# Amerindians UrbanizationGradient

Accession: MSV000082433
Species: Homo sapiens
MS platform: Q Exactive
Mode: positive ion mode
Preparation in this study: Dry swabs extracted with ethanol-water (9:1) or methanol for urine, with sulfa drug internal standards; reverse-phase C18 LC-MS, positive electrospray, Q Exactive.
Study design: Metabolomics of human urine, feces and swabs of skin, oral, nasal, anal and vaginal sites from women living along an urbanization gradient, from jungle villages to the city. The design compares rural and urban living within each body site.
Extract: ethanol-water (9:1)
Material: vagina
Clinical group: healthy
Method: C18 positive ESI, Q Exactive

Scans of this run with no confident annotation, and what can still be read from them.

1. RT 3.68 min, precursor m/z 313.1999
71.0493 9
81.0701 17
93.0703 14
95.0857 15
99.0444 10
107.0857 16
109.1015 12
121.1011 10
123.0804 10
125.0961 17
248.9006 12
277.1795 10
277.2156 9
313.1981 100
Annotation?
Losses from the precursor: 2 H2O to 277.1795. Ranked ion formulas (unconfirmed): C17H29O5+, score 0.83. Under C17H29O5+: fragments: 277.1795 C17H25O3+, 109.1015 C8H13+, 107.0857 C8H11+, 99.0444 C5H7O2+, 95.0857 C7H11+, 93.0703 C7H9+, 81.0701 C6H9+, 71.0493 C4H7O+. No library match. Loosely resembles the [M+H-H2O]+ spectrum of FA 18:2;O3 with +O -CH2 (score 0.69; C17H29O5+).

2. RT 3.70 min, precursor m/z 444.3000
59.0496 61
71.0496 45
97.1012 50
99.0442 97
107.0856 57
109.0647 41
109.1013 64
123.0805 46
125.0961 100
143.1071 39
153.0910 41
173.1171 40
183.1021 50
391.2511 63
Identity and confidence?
Fragments with one fitting formula: 109.1013 C8H13+, 107.0856 C8H11+, 97.1012 C7H13+, 59.0496 C3H7O+. No confident formula. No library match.

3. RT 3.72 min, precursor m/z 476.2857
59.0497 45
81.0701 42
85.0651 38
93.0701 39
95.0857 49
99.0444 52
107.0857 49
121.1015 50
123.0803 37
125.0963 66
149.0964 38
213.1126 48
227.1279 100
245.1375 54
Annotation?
Fragments with one fitting formula: 107.0857 C8H11+, 95.0857 C7H11+, 93.0701 C7H9+, 81.0701 C6H9+, 59.0497 C3H7O+. Ranked ion formulas (unconfirmed): C23H42NO9+, score 0.47. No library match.

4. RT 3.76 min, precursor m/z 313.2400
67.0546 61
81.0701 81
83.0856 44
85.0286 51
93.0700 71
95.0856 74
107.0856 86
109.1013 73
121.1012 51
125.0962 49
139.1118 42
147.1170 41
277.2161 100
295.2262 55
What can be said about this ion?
Fragments with one fitting formula: 109.1013 C8H13+, 107.0856 C8H11+, 95.0856 C7H11+, 93.0700 C7H9+, 85.0286 C4H5O2+, 83.0856 C6H11+, 81.0701 C6H9+, 67.0546 C5H7+. No confident formula. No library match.

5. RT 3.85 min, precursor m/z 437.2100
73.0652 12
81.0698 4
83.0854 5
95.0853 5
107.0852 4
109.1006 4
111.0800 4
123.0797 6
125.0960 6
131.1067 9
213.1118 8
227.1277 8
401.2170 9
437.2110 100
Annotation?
Fragments with one fitting formula: 107.0852 C8H11+, 95.0853 C7H11+, 83.0854 C6H11+, 81.0698 C6H9+. No confident formula. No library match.

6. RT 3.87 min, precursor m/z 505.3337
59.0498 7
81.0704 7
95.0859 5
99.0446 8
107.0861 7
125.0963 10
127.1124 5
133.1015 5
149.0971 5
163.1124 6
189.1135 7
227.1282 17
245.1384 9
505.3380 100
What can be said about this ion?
Likely PPG (8), CC(O)COC(C)COC(C)COC(C)COC(C)COC(C)COC(C)COC(C)CO (C24H50O9, [M+Na]+). This ion alone may not settle the call.
Fragment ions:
- m/z 59.0498 C3H7O+
- m/z 81.0704 C6H9+
- m/z 95.0859 C7H11+
- m/z 99.0446 C5H7O2+
- m/z 107.0861 C8H11+
- m/z 127.1124 C8H15O+
- m/z 149.0971 C10H13O+
- m/z 163.1124 C11H15O+
- m/z 189.1135 C9H17O4+
- m/z 227.1282 C12H19O4+
- m/z 245.1384 C12H21O5+
- m/z 505.3380 C24H50NaO9+ (precursor)

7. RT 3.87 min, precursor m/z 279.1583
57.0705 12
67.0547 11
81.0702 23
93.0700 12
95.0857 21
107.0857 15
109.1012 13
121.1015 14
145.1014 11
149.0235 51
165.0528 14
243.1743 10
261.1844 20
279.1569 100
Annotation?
Ranked ion formulas (unconfirmed): C16H23O4+, score 0.79. Top candidate: [M+H]+ of C16H22O4. Under C16H23O4+: fragments: 149.0235 C8H5O3+, 145.1014 C11H13+, 109.1012 C8H13+, 107.0857 C8H11+, 95.0857 C7H11+, 93.0700 C7H9+, 81.0702 C6H9+, 67.0547 C5H7+, 57.0705 C4H9+. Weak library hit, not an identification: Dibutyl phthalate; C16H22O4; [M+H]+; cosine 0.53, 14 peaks.

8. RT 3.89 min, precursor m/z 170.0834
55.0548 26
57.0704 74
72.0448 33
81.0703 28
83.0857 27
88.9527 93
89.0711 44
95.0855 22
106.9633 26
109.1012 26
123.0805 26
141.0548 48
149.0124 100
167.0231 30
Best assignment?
Fragments with one fitting formula: 81.0703 C6H9+, 72.0448 C3H6NO+, 57.0704 C4H9+, 55.0548 C4H7+. No confident formula. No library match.

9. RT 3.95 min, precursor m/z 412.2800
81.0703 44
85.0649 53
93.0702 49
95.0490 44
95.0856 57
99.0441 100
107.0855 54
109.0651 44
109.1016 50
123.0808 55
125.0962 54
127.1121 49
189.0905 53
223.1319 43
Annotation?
Fragments with one fitting formula: 109.1016 C8H13+, 107.0855 C8H11+, 95.0856 C7H11+, 93.0702 C7H9+, 81.0703 C6H9+. Ranked ion formulas (unconfirmed): C21H38N3O5+, score 0.36. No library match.

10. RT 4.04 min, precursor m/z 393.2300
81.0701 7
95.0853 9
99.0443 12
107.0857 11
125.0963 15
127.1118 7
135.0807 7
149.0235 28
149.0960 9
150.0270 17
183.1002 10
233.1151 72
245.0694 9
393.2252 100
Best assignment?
Fragments with one fitting formula: 107.0857 C8H11+, 95.0853 C7H11+, 81.0701 C6H9+. No confident formula. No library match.

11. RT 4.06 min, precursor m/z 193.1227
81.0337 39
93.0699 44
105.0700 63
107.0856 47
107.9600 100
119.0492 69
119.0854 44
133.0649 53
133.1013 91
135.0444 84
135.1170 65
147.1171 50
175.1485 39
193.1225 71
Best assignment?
Ion formula C12H17O2+; adduct and structure open.
Fragment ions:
- m/z 81.0337 C5H5O+
- m/z 93.0699 C7H9+
- m/z 105.0700 C8H9+ loss of C4H8O2
- m/z 107.0856 C8H11+ loss of C4H6O2
- m/z 119.0492 C8H7O+ loss of C4H10O
- m/z 119.0854 C9H11+ loss of C3H6O2
- m/z 133.0649 C9H9O+ loss of C3H8O
- m/z 135.0444 C8H7O2+ loss of C4H10
- m/z 135.1170 C10H15+ loss of C2H2O2
- m/z 147.1171 C11H15+ loss of CH2O2
- m/z 193.1225 C12H17O2+ (precursor)
Ranked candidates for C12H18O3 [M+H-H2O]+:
- Jasmonic acid, CCC=CCC1C(=O)CCC1CC(=O)O 0.11
- not listed 0.89

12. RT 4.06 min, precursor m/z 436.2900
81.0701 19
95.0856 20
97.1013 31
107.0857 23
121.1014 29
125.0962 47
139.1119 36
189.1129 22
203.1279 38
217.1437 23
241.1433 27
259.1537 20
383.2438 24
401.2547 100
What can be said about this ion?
Best ion formula, uncertain: C21H42NO8+.
Fragment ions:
- m/z 81.0701 C6H9+
- m/z 95.0856 C7H11+
- m/z 97.1013 C7H13+
- m/z 107.0857 C8H11+
- m/z 139.1119 C9H15O+
- m/z 189.1129 C9H17O4+
- m/z 203.1279 C10H19O4+
- m/z 217.1437 C11H21O4+
- m/z 259.1537 C13H23O5+
- m/z 383.2438 C21H35O6+ loss of 2 H2O + NH3
- m/z 401.2547 C21H37O7+ loss of H2O + NH3

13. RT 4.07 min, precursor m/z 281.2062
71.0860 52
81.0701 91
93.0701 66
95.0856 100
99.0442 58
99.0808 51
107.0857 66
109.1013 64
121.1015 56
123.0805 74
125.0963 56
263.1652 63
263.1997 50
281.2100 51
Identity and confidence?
Fragments with one fitting formula: 109.1013 C8H13+, 107.0857 C8H11+, 95.0856 C7H11+, 93.0701 C7H9+, 81.0701 C6H9+, 71.0860 C5H11+. Ranked ion formulas (unconfirmed): C12H29N2O5+, score 0.09. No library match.

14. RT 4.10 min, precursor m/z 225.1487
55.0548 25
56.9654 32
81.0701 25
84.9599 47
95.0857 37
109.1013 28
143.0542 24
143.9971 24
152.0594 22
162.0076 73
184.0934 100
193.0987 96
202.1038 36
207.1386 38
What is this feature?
C13H21O3+; most likely C13H20O3 as [M+H]+. No structure assigned. Some main peaks are unassigned, so the spectrum may be mixed.

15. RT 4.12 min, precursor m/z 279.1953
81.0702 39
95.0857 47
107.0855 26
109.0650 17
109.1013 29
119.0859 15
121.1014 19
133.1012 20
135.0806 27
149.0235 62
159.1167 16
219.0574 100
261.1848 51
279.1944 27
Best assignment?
Ion formula C17H27O3+; adduct and structure open.
Fragment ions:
- m/z 81.0702 C6H9+
- m/z 95.0857 C7H11+
- m/z 107.0855 C8H11+
- m/z 109.0650 C7H9O+
- m/z 109.1013 C8H13+
- m/z 119.0859 C9H11+
- m/z 135.0806 C9H11O+
- m/z 159.1167 C12H15+
- m/z 261.1848 C17H25O2+ loss of H2O
- m/z 279.1944 C17H27O3+ (precursor)
